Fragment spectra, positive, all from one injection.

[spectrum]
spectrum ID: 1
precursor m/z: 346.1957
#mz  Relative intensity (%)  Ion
86.097  14.4  C5H12N+
102.053  36.3  C4H8NO2+
116.070  18.2  C5H10NO2+
118.085  34.1  C5H12NO2+
120.090  14.8
132.101  18.0  C6H14NO2+
136.074  100.0  C8H10NO+
137.082  18.5
183.111  39.2  C9H15N2O2+
201.120  78.6
217.079  20.9  C8H13N2O5+
217.151  30.4
229.119  59.1
328.184  25.8  C15H26N3O5+ (loss of H2O)
329.189  22.9
330.161  14.4  C14H24N3O6+ (loss of CH4)
336.675  14.1
346.197  26.5  precursor
Call: Ion formula probably C15H28N3O6+. A better scan would help confirm this. (p = 0.77). RT 1.9 min.

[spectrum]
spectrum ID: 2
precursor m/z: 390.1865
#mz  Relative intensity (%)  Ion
84.046  40.7
86.097  62.8  C5H12N+
102.054  28.2  C4H8NO2+
116.070  48.9  C5H10NO2+
132.100  42.1  C6H14NO2+
143.118  38.6  C7H15N2O+
171.113  30.0  C8H15N2O2+
189.120  40.0
201.086  53.9  C8H13N2O4+
203.138  26.1  C9H19N2O3+
227.173  27.1  C12H23N2O2+
231.096  40.0  C9H15N2O5+
241.082  31.1
243.131  35.7  C11H19N2O4+
259.094  27.9
372.173  42.8  C16H26N3O7+ (loss of H2O)
388.209  37.5
390.181  100.0  precursor
Call: Ion formula probably C16H28N3O8+. This spectrum alone may not be enough to confirm it. (p = 0.69). RT 2.0 min.

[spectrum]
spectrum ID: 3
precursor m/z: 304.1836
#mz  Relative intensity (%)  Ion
86.097  100.0  C5H12N+
116.071  60.6  C5H10NO2+
129.101  24.7  C6H13N2O+
130.083  29.0
132.101  38.7  C6H14NO2+
145.097  72.4  C6H13N2O2+
159.109  47.7
173.093  81.7  C7H13N2O3+
185.165  70.9  C10H21N2O+
187.107  30.1  C8H15N2O3+
203.136  52.3  C9H19N2O3+
213.160  81.0  C11H21N2O2+ (loss of C2H5NO3)
217.134  23.3
243.050  22.2
278.157  21.9
286.169  27.6
302.150  30.1
302.206  22.2
Call: Likely formula C13H25N3O5 ([M+H]+, ion C13H26N3O5+). A better scan would help confirm this. (p = 0.80). RT 1.9 min.

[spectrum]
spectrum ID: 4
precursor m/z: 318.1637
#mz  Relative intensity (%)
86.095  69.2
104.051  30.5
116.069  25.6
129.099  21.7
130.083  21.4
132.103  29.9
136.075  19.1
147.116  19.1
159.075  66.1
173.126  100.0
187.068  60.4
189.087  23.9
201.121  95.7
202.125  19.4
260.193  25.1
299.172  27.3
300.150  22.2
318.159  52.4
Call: Mass differences fit H2O to 300.150. By mass alone: 116.069 C5H10NO2+, 86.095 C5H12N+. Possible markers: 86.095 (leucine or isoleucine immonium). RT 1.9 min.

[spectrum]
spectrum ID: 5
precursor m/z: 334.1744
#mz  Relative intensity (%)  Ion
86.096  96.9  C5H12N+
120.080  33.3  C8H10N+
130.069  30.9
136.076  31.6  C8H10NO+
143.080  23.3  C6H11N2O2+
175.085  45.8  C10H11N2O+
184.098  22.6
201.082  23.3
202.108  35.4  C9H16NO4+
215.102  26.4  C9H15N2O4+
217.137  25.3
219.075  21.5  C11H11N2O3+
221.090  100.0  C11H13N2O3+
272.171  52.1
316.138  26.0
332.184  31.6
332.215  36.5
334.171  59.0  precursor
Call: Likely formula C17H23N3O4 ([M+H]+, ion C17H24N3O4+). A better scan would help confirm this. (p = 0.75). RT 2.0 min.

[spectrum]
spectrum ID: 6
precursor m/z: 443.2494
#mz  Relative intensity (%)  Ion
86.097  10.3  C5H12N+
110.070  17.2  C5H8N3+
116.069  22.9  C5H10NO2+
171.079  10.2  C12H11O+
181.132  14.8  C10H17N2O+
183.113  7.6  C9H15N2O2+
187.109  7.3
201.124  8.6  C9H17N2O3+
213.087  7.4  C9H13N2O4+
213.126  7.9  C15H17O+
215.139  32.9  C10H19N2O3+
217.122  8.9  C14H17O2+
227.099  39.6
327.201  18.4  C15H27N4O4+
346.196  11.0  C15H28N3O6+ (loss of C5H7NO)
440.867  13.0
441.213  16.1
443.249  100.0  precursor
Call: Ion formula probably C20H35N4O7+. A better scan would help confirm this. (p = 0.79). RT 2.1 min.

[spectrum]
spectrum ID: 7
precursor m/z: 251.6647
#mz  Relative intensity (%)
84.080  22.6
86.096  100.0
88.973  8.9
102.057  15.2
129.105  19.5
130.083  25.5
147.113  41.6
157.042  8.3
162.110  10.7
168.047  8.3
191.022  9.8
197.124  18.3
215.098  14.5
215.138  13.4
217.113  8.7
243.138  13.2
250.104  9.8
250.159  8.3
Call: Unknown. RT 2.1 min.

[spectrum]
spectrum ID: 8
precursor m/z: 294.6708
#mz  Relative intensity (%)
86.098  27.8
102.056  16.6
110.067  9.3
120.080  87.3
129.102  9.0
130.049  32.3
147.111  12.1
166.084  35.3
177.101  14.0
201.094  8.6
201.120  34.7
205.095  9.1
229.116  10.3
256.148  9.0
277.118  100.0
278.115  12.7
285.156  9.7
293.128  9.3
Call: By mass alone: 86.098 C5H12N+. Possible markers: 86.098 (leucine or isoleucine immonium). RT 1.9 min.

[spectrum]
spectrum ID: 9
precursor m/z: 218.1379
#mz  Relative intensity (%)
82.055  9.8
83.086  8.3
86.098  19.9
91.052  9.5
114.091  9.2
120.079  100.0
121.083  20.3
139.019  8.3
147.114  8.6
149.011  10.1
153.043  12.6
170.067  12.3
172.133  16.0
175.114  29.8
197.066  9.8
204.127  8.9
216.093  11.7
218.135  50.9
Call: Mass differences fit CH2O2 to 172.133. By mass alone: 83.086 C6H11+. Candidate ion formulas, none certain: C10H20NO4+ (score 0.18, explains 27%). RT 2.0 min.

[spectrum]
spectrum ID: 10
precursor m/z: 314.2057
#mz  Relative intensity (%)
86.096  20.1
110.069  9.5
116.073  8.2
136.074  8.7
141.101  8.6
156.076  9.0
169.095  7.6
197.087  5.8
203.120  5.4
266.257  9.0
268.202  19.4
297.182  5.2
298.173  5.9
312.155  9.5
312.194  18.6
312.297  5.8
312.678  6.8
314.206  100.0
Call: Ion formula probably C15H28N3O4+. A better scan would help confirm this. RT 2.0 min.

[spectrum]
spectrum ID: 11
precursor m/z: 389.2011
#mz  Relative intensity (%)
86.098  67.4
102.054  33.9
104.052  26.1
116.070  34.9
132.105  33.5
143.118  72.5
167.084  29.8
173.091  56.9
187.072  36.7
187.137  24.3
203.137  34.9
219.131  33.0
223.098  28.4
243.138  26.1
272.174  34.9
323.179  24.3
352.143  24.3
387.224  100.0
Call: By mass alone: 116.070 C5H10NO2+, 102.054 C4H8NO2+, 86.098 C5H12N+. Possible markers: 86.098 (leucine or isoleucine immonium). RT 2.0 min.

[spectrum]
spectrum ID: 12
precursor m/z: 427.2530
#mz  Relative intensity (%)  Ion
86.097  8.1  C5H12N+
120.084  6.7
136.072  8.9  C3H10N3O3+
176.114  5.4
183.150  18.3
211.145  32.0
215.138  7.2  C10H19N2O3+
217.116  28.3  C9H17N2O4+
218.117  5.7
229.120  6.0  C15H17O2+
241.091  5.3  C9H13N4O4+
249.157  8.9  C14H21N2O2+
314.167  28.6  C14H24N3O5+
315.158  5.2
410.130  5.4
425.245  7.7
425.722  5.8
427.255  100.0  precursor
Call: Likely formula C20H34N4O6 ([M+H]+, ion C20H35N4O6+). Likely class: Polypeptides. A better scan would help confirm this. (p = 0.92). RT 2.1 min.
Chance of each structure for C20H34N4O6 [M+H]+: CCC(C)C(N)C(=O)N1CCCC1C(=O)N1CCCC1C(=O)NC(C(=O)O)C(C)O (in silico): 8%; CC(C)CC(N)C(=O)N1CCCC1C(=O)N1CCCC1C(=O)NC(C(=O)O)C(C)O (in silico): 5%; not listed: 87%

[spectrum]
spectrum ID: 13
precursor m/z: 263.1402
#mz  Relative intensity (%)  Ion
86.097  100.0  C5H12N+
87.100  10.1
89.863  4.0
116.073  4.1
120.081  14.4  C8H10N+
121.099  4.7  C9H13+
150.058  18.0  C5H12NO2S+
151.061  4.6
151.109  3.6
158.027  3.7
188.064  3.9
201.125  3.6
203.074  3.6
217.037  3.9
246.179  4.7
253.087  7.0
258.146  4.0
263.140  94.6  precursor
Call: Ion formula probably C11H23N2O3S+. Likely class: Carboxylic acids and derivatives. (p = 0.55). RT 2.0 min.
Chance of each structure for C11H22N2O3S [M+H]+: Leu-met, CSCCC(NC(=O)C(N)CC(C)C)C(=O)O: 10%; H-Ile-Met-OH, CCC(C)C(N)C(=O)NC(CCSC)C(=O)O: 5%; not listed: 85%

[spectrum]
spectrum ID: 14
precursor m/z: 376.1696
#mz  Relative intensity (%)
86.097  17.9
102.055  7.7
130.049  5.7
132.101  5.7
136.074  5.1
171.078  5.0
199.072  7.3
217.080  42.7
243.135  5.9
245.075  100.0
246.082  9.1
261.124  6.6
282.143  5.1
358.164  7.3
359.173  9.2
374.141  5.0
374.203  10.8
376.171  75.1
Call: By mass alone: 102.055 C4H8NO2+, 86.097 C5H12N+. Possible markers: 86.097 (leucine or isoleucine immonium). RT 2.0 min.

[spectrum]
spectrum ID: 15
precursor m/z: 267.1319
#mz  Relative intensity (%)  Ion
75.060  7.9
84.079  8.1  C5H10N+
86.098  16.7
120.010  13.0
120.080  53.4  C8H10N+
129.100  8.1  C6H13N2O+
133.101  6.5  C10H13+
166.057  7.4
166.087  80.3  C9H12NO2+
173.084  6.5
175.115  8.8
204.145  8.3
221.129  15.5  C12H17N2O2+ (loss of CH2O2)
240.108  7.6
248.096  6.3
249.119  18.8
250.794  6.7
267.133  100.0  precursor
Call: Ion formula probably C13H19N2O4+. Likely class: Carboxylic acids and derivatives. (p = 0.57). RT 1.9 min.
Chance of each structure for C13H18N2O4 [M+H]+: H-Thr-Phe-OH, CC(O)C(N)C(=O)NC(Cc1ccccc1)C(=O)O: 22%; not listed: 78%

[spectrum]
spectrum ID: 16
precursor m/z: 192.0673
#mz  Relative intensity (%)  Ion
84.080  21.4  C5H10N+
86.095  18.2  C5H12N+
98.061  25.9  C5H8NO+ (loss of C2H6O2S)
104.052  38.6  C4H10NS+ (loss of C3H4O3)
133.030  17.2  C5H9O2S+ (loss of C2H5NO)
137.059  12.5
138.114  11.2
144.065  47.3  C6H10NO3+ (loss of CH4S)
146.060  54.9
148.989  19.2
150.058  100.0  C5H12NO2S+ (loss of C2H2O)
159.043  13.1
164.982  21.1
167.119  13.1
167.977  11.5
173.066  13.4
174.058  51.8  C7H12NO2S+ (loss of H2O)
192.068  22.0  precursor
Call: Tentatively N-acetyl-dl-methionine, CSCCC(NC(C)=O)C(=O)O (C7H13NO3S, [M+H]+). Likely class: Carboxylic acids and derivatives. (p = 0.58). RT 1.9 min.
Chance of each structure for C7H13NO3S [M+H]+: N-acetyl-dl-methionine, CSCCC(NC(C)=O)C(=O)O: 58%; 2-(butanoylamino)-3-sulfanylpropanoic acid, CCCC(=O)NC(CS)C(=O)O: 10%; not listed: 32%

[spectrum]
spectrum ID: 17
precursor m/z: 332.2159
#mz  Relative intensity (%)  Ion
86.096  58.4  C5H12N+
102.055  15.5  C4H8NO2+
110.070  12.2  C5H8N3+
116.069  13.7  C5H10NO2+
132.102  46.7  C6H14NO2+
173.088  25.6
175.103  14.9
185.163  51.2  C10H21N2O+
187.106  23.1  C8H15N2O3+
201.085  52.3  C8H13N2O4+
203.137  12.1  C9H19N2O3+
213.158  100.0  C11H21N2O2+
214.160  15.2
215.102  30.8  C9H15N2O4+
221.091  18.2
314.169  17.3
314.203  12.9  C15H28N3O4+ (loss of H2O)
332.212  22.2  precursor
Call: Likely formula C15H29N3O5 ([M+H]+, ion C15H30N3O5+). (p = 0.87). RT 1.9 min.

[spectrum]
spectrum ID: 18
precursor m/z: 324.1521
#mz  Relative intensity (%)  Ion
86.096  23.0  C5H12N+
102.085  20.7
109.102  20.2
116.074  17.4
120.080  70.9  C8H10N+
159.077  18.8  C6H11N2O3+
166.082  100.0
188.997  18.3
199.169  17.4
202.058  17.8
206.967  18.3
209.091  17.4  C10H13N2O3+
211.144  34.7  C11H19N2O2+
213.122  36.2  C10H17N2O3+
240.133  19.3  C11H18N3O3+ (loss of C4H4O2)
242.066  17.4
253.117  35.7  C12H17N2O4+ (loss of C3H5NO)
321.056  29.1
Call: Likely formula C15H21N3O5 ([M+H]+, ion C15H22N3O5+). A better scan would help confirm this. (p = 0.77). RT 2.0 min.
Chance of each structure for C15H21N3O5 [M+H]+: Ala-Ser-Phe, CC(N)C(=O)NC(CO)C(=O)NC(Cc1ccccc1)C(=O)O: 35%; not listed: 65%

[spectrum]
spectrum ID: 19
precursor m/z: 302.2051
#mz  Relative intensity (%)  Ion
86.096  48.7  C5H12N+
116.070  45.9  C5H10NO2+
127.087  13.2  C6H11N2O+
129.100  14.1  C6H13N2O+
132.100  14.4  C6H14NO2+
136.075  20.6  C8H10NO+
145.096  44.5  C6H13N2O2+
173.091  63.1  C7H13N2O3+
185.164  100.0  C10H21N2O+
187.107  34.6  C8H15N2O3+
203.137  29.3  C9H19N2O3+ (loss of C5H9NO)
213.161  91.0  C11H21N2O2+ (loss of C3H7NO2)
214.154  20.3  C10H20N3O2+ (loss of C4H8O2)
250.145  15.5
286.169  20.8
300.154  16.3
300.186  19.7
300.677  34.4
Call: Likely formula C14H27N3O4 ([M+H]+, ion C14H28N3O4+). A better scan would help confirm this. (p = 0.91). RT 1.9 min.

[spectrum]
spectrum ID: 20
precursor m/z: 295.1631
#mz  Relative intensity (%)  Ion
86.097  100.0  C5H12N+
116.071  8.6  C5H10NO2+
120.080  71.1  C8H10N+
121.086  11.6
130.085  13.3  C6H12NO2+
136.061  78.2  C4H10NO4+
147.044  8.7  C9H7O2+
147.110  11.7
166.083  15.9
177.102  25.5  C10H13N2O+
182.078  27.3  C9H12NO3+
205.097  8.9  C11H13N2O2+ (loss of C4H10O2)
231.112  8.7  C13H15N2O2+ (loss of C2H8O2)
276.132  11.6
277.116  18.6
290.840  8.4
293.102  8.9
295.162  59.4  precursor
Call: [M+H]+ of C15H22N2O4; probably H-Leu-Tyr-OH, CC(C)CC(N)C(=O)NC(Cc1ccc(O)cc1)C(=O)O or a near isomer. (p = 0.77). RT 1.9 min.
Chance of each structure for C15H22N2O4 [M+H]+: H-Leu-Tyr-OH, CC(C)CC(N)C(=O)NC(Cc1ccc(O)cc1)C(=O)O: 19%; Ile-Tyr, CCC(C)C(N)C(=O)NC(Cc1ccc(O)cc1)C(=O)O: 10%; not listed: 71%

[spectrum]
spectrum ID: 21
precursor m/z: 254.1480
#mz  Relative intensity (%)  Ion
83.090  20.3
85.030  14.3
86.097  52.8  C5H12N+
101.070  14.3  C4H9N2O+
120.077  61.0
121.085  17.7  C5H13O3+
123.054  100.0  C6H7N2O+
129.098  15.1
131.094  15.1
147.115  34.2  C11H15+
156.115  14.7
191.972  18.6
215.987  21.2
221.055  19.0
231.143  26.8
231.927  16.0
232.998  16.0
254.149  90.9  precursor
Call: Likely formula C12H19N3O3 ([M+H]+, ion C12H20N3O3+). Likely class: Carboxylic acids and derivatives. A better scan would help confirm this. (p = 0.82). RT 2.0 min.

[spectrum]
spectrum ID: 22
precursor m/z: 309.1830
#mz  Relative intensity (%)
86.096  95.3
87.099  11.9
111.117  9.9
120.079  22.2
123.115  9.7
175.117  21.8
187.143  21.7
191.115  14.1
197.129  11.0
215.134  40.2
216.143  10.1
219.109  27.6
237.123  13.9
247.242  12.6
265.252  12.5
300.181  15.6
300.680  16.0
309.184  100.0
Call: By mass alone: 111.117 C8H15+, 86.096 C5H12N+. Possible markers: 86.096 (leucine or isoleucine immonium). Candidate ion formulas, none certain: C13H29N2O4S+ (score 0.14, explains 68%). RT 1.9 min.

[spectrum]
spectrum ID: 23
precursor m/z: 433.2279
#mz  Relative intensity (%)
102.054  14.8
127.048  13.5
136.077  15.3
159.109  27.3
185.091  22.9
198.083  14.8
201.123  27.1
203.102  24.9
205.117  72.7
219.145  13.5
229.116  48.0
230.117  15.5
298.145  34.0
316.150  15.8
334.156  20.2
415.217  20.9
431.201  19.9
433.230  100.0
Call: Mass differences fit H2O to 415.217. By mass alone: 102.054 C4H8NO2+. RT 1.9 min.

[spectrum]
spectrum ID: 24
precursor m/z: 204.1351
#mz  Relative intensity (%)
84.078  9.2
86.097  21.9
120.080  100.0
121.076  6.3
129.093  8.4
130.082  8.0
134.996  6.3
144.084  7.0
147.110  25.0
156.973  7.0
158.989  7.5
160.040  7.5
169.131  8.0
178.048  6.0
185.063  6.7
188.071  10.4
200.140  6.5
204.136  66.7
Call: By mass alone: 86.097 C5H12N+. Possible markers: 86.097 (leucine or isoleucine immonium). RT 2.0 min.

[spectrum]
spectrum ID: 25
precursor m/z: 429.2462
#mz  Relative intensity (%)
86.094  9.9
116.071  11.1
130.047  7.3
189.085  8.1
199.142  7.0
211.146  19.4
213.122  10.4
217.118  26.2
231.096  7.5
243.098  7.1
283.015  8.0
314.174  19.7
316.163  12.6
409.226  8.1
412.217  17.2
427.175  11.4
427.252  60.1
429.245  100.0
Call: Mass differences fit NH3 to 412.217. By mass alone: 116.071 C5H10NO2+, 86.094 C5H12N+. Possible markers: 86.094 (leucine or isoleucine immonium). RT 2.0 min.

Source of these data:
Species: Mus musculus
Acquired on: maXis
Preparation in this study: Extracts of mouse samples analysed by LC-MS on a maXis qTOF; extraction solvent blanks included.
Genotype: wild type
Model: MUP-uPA
Dataset: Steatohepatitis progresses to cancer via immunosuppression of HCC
Keywords: HCC, NAFLD, NASH
Accession: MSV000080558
